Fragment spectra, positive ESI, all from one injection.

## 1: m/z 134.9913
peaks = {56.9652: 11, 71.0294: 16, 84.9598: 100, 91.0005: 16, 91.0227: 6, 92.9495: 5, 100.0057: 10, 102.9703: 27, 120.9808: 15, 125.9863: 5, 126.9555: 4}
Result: Reads as inorganic or metal-containing ion. Retention 8.3 min.

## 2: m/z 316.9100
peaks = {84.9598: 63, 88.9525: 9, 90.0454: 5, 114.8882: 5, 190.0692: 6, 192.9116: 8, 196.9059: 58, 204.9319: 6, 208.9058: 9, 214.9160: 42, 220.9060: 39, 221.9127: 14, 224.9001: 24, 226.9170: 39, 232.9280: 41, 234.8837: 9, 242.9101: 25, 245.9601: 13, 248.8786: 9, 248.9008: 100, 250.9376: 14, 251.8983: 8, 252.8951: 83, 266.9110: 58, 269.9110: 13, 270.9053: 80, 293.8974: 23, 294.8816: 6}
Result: Reads as inorganic or metal-containing ion. Retention 8.3 min.

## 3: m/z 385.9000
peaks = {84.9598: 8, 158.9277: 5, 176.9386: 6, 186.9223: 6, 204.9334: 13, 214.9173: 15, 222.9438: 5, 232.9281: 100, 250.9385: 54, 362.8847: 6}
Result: Reads as inorganic or metal-containing ion. Retention 8.3 min.

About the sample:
Mass spectrometer: Q Exactive
Preparation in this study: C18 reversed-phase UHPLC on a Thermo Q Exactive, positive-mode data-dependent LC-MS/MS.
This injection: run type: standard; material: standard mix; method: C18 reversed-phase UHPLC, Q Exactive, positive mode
Data set: EMP 500 Metabolomics
Accession: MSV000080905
